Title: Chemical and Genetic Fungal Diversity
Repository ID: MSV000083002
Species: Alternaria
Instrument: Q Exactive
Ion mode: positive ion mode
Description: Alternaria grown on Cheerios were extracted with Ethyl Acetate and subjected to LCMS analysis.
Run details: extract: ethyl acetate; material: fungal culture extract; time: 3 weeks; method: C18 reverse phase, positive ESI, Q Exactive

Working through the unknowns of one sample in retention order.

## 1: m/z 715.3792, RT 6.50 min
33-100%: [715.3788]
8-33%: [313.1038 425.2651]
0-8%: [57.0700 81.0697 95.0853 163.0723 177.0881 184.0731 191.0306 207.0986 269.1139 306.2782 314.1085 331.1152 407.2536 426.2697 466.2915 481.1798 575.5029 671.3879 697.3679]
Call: Formula: undetermined. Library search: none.

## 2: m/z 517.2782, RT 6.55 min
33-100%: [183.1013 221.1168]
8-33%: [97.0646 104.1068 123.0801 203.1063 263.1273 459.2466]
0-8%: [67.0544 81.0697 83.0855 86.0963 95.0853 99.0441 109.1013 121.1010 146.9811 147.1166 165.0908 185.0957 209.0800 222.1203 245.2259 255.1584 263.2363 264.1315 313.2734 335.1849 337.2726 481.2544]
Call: Tentative composition C29H41O8+.
Peak formulas, by exact mass: 335.1849: C19H27O5+ | 263.1273: C15H19O4+ | 255.1584: C14H23O4+ | 245.2259: C18H29+ | 221.1168: C13H17O3+ | 209.0800: C11H13O4+ | 203.1063: C13H15O2+ | 183.1013: C10H15O3+ | 123.0801: C8H11O+ | 97.0646: C6H9O+ | 95.0853: C7H11+ | 81.0697: C6H9+

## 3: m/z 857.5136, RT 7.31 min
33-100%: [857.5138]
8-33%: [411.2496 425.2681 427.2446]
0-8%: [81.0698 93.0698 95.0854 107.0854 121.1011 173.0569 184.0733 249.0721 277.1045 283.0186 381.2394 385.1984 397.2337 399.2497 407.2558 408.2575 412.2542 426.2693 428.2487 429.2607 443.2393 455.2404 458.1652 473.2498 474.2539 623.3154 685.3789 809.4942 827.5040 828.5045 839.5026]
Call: A weak lead: PI 34:2, C43H79O13P, [M+Na]+. This scan alone may not settle the call.
Peak formulas, by exact mass: 857.5138: C43H79NaO13P+ (precursor) | 839.5026: C43H77NaO12P+ (H2O lost) | 827.5040: C42H77NaO12P+ (CH2O lost) | 809.4942: C42H75NaO11P+ (CH4O2 lost) | 623.3154: C27H53NaO12P+ | 425.2681: C27H37O4+ | 283.0186: C6H13NaO9P+ | 121.1011: C9H13+ | 107.0854: C8H11+ | 95.0854: C7H11+ | 93.0698: C7H9+ | 81.0698: C6H9+

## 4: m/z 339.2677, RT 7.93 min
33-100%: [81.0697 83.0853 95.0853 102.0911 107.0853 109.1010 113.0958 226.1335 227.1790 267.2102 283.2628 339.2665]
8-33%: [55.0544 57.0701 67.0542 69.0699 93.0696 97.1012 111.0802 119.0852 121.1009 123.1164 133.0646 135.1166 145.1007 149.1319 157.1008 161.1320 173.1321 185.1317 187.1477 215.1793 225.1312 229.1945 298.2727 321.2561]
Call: Precursor loses H2O to 321.2561. Fragments with one fitting formula: 173.1321 C13H17+, 161.1320 C12H17+, 157.1008 C12H13+, 149.1319 C11H17+, 145.1007 C11H13+, 135.1166 C10H15+, 123.1164 C9H15+, 121.1009 C9H13+, 119.0852 C9H11+, 113.0958 C7H13O+, 111.0802 C7H11O+, 109.1010 C8H13+, 107.0853 C8H11+, 102.0911 C5H12NO+, 97.1012 C7H13+, 95.0853 C7H11+, 93.0696 C7H9+, 83.0853 C6H11+, 81.0697 C6H9+, 69.0699 C5H9+, 67.0542 C5H7+, 57.0701 C4H9+, 55.0544 C4H7+. Formula: undetermined. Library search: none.

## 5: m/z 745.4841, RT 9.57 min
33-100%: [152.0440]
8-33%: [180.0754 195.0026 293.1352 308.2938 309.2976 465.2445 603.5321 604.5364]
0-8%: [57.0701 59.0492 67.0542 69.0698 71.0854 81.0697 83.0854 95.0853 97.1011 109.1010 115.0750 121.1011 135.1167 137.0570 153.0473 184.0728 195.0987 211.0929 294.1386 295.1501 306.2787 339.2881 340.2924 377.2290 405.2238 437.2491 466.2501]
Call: Fragments with one fitting formula: 109.1010 C8H13+, 95.0853 C7H11+, 83.0854 C6H11+, 81.0697 C6H9+, 69.0698 C5H9+, 67.0542 C5H7+. Formula: undetermined. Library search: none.

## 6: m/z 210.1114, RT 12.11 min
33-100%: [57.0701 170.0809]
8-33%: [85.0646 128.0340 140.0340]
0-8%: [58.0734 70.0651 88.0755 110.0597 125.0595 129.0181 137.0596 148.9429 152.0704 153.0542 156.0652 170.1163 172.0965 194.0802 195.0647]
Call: Tentative composition C11H16NO3+.
Peak formulas, by exact mass: 194.0802: C10H12NO3+ (CH4 lost) | 170.0809: C8H12NO3+ (C3H4 lost) | 156.0652: C7H10NO3+ (C4H6 lost) | 140.0340: C6H6NO3+ (C5H10 lost) | 128.0340: C5H6NO3+ (C6H10 lost) | 85.0646: C5H9O+ | 70.0651: C4H8N+ | 57.0701: C4H9+
